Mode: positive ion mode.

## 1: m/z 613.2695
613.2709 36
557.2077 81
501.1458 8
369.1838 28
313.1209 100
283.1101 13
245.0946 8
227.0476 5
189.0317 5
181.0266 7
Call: Candidate ion formulas, none certain: C30H47O9P2+ (score 0.31, explains 100%). Mass differences fit C4H8 to 557.2077. Elutes at 8.7 min.

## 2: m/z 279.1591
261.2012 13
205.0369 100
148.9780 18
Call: Ion formula C16H23O4+; adduct and structure open. This scan alone may not settle the call. Much of the strong signal is not assigned to this ion. Elutes at 8.8 min.

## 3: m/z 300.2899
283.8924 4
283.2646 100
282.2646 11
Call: Ion formula C18H38NO2+; adduct and structure open. Elutes at 8.9 min.

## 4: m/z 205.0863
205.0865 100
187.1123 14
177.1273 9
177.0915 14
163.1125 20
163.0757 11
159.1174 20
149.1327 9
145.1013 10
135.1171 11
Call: Ion formula probably C12H13O3+. This scan alone may not settle the call. Elutes at 9.0 min.

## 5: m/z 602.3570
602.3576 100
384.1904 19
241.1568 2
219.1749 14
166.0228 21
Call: Likely Cn1c(=O)n(Cc2cc(C(C)(C)C)c(O)c(C(C)(C)C)c2)c(=O)n(Cc2cc(C(C)(C)C)c(O)c(C(C)(C)C)c2)c1=O (C34H49N3O5, [M+Na]+). Confidence 0.77. Elutes at 9.1 min.
Peak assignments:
166.0228 C4H5N3NaO3+
219.1749 C15H23O+ from *Cc1cc(C(C)(C)C)c(O)c(C(C)(C)C)c1
241.1568 C15H22NaO+
384.1904 C19H27N3NaO4+
602.3576 C34H49N3NaO5+ (precursor)
Structure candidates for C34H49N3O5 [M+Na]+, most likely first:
Cn1c(=O)n(Cc2cc(C(C)(C)C)c(O)c(C(C)(C)C)c2)c(=O)n(Cc2cc(C(C)(C)C)c(O)c(C(C)(C)C)c2)c1=O: 0.77
none of these: 0.23

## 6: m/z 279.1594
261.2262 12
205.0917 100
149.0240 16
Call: Tentatively Dibutyl phthalate, CCCCOC(=O)c1ccccc1C(=O)OCCCC or a related isomer (C16H22O4, [M+H]+). Much of the strong signal is not assigned to this ion. Elutes at 9.4 min.

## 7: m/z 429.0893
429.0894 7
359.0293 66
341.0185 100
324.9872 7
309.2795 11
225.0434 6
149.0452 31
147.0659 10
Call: Likely siloxane background ion. Confidence 0.95. Elutes at 9.4 min.

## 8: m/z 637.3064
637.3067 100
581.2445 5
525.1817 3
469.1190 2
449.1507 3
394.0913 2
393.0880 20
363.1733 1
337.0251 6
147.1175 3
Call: Mass differences fit C4H8 to 581.2445. Fragments with one fitting formula: 147.1175 C11H15+. Elutes at 9.4 min.

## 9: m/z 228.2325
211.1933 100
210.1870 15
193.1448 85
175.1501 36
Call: Ion formula C14H30NO+; adduct and structure open. Much of the strong signal is not assigned to this ion. Elutes at 9.7 min.

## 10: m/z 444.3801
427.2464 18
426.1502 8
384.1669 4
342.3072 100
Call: Ion formula probably C24H50N3O4+. This scan alone may not settle the call. Much of the strong signal is not assigned to this ion. Elutes at 9.7 min.

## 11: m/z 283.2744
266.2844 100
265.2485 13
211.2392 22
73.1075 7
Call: Ion formula probably C17H35N2O+. This scan alone may not settle the call. Much of the strong signal is not assigned to this ion. Elutes at 9.7 min.

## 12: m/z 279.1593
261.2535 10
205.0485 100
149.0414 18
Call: Ion formula C16H23O4+; adduct and structure open. This scan alone may not settle the call. Much of the strong signal is not assigned to this ion. Elutes at 9.7 min.

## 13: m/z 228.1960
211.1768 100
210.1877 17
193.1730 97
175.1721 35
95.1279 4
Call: Ion formula probably C13H26NO2+. Much of the strong signal is not assigned to this ion. Elutes at 9.8 min.

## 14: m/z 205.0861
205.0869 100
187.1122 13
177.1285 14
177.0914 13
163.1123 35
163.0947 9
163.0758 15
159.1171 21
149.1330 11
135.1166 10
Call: Ion formula probably C12H13O3+. This scan alone may not settle the call. Elutes at 9.8 min.

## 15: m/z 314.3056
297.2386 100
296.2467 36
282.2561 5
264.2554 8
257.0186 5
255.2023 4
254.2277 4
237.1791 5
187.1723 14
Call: Ion formula probably C19H40NO2+. Much of the strong signal is not assigned to this ion. Elutes at 9.9 min.

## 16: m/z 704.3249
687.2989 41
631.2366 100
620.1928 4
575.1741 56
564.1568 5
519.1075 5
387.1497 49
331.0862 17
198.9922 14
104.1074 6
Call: Mass differences fit NH3 to 687.2989. Fragments with one fitting formula: 104.1074 C5H14NO+. Elutes at 9.9 min.

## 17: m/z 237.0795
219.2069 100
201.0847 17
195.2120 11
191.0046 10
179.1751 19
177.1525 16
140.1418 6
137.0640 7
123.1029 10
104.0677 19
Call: Ion formula probably C12H14ClN2O+. This scan alone may not settle the call. Elutes at 10.0 min.

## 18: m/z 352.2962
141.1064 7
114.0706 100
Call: Ion formula probably C20H38N3O2+. Much of the strong signal is not assigned to this ion. Elutes at 10.1 min.

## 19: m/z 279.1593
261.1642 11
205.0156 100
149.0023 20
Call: Ion formula C16H23O4+; adduct and structure open. This scan alone may not settle the call. Much of the strong signal is not assigned to this ion. Elutes at 10.2 min.

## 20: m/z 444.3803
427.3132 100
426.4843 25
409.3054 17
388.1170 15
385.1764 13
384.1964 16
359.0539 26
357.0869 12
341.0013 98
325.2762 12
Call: Likely siloxane background ion. This scan alone may not settle the call. Confidence 0.93. Elutes at 10.2 min.

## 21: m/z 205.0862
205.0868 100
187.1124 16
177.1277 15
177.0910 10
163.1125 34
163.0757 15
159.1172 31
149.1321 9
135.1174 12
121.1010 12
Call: Ion formula probably C12H13O3+. This scan alone may not settle the call. Elutes at 10.3 min.

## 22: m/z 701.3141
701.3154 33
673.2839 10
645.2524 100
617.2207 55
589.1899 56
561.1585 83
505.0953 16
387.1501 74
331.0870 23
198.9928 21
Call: Candidate ion formulas, none certain: C35H50NaO13+ (score 0.17, explains 93%). Mass differences fit C2H4 to 673.2839, C4H8 to 645.2524. Elutes at 10.5 min.

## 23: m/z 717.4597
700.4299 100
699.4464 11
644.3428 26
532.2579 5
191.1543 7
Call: Ion formula probably C42H61N4O6+. This scan alone may not settle the call. Elutes at 10.5 min.

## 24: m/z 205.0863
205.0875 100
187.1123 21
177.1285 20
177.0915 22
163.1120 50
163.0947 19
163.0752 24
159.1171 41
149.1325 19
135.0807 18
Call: Ion formula probably C12H13O3+. This scan alone may not settle the call. Elutes at 10.6 min.

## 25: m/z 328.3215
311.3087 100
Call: Ion formula C20H42NO2+; adduct and structure open. This scan alone may not settle the call. Much of the strong signal is not assigned to this ion. Elutes at 10.7 min.

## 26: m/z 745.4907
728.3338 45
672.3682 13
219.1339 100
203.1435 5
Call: Ion C44H65N4O6+, likely [M+NH4]+ of C44H61N3O6; structure open. This ion alone may not settle the call. Confidence 0.73. Elutes at 11.0 min.
Peak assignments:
203.1435 C14H19O+
219.1339 C9H19N2O4+

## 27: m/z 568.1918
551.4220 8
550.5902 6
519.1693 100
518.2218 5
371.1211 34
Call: Likely siloxane background ion. This scan alone may not settle the call. Confidence 0.93. Elutes at 11.1 min.

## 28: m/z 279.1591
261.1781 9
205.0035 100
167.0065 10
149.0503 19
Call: Ion formula C16H23O4+; adduct and structure open. This scan alone may not settle the call. Much of the strong signal is not assigned to this ion. Elutes at 11.1 min.

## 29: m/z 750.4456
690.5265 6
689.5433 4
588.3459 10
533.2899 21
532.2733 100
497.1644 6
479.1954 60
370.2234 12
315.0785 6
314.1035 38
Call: Ion formula probably C44H61N3NaO6+. This scan alone may not settle the call. Confidence 0.84. Elutes at 11.1 min.
Peak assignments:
314.1035 C17H16NO5+
315.0785 C22H12NaO+
370.2234 C19H32NO6+
479.1954 C28H28N2NaO4+
533.2899 C33H41O6+
588.3459 C38H47NNaO3+ (C6H14N2O3 lost)

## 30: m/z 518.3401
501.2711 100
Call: Ion formula probably C30H49NO4P+. This ion alone may not settle the call. Much of the strong signal is not assigned to this ion. Elutes at 11.5 min.

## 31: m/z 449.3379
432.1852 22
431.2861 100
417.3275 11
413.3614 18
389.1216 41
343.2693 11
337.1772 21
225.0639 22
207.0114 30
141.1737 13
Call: Ion formula probably C26H45N2O4+. This scan alone may not settle the call. Much of the strong signal is not assigned to this ion. Elutes at 11.5 min.

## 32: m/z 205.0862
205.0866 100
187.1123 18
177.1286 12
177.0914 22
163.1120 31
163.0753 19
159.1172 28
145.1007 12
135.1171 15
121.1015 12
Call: Ion formula probably C12H13O3+. This scan alone may not settle the call. Elutes at 11.5 min.

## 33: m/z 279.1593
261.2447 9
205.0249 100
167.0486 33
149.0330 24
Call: Ion formula C16H23O4+; adduct and structure open. This scan alone may not settle the call. Much of the strong signal is not assigned to this ion. Elutes at 11.6 min.

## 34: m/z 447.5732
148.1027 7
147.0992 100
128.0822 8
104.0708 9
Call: Fragments with one fitting formula: 128.0822 C5H10N3O+, 104.0708 C4H10NO2+. Elutes at 11.6 min.

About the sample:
Sample origin: Homo sapiens
MS platform: LTQ Velos ETD
Method: lipidomics LC-MS/MS positive mode
Material: cerebrospinal fluid
Clinical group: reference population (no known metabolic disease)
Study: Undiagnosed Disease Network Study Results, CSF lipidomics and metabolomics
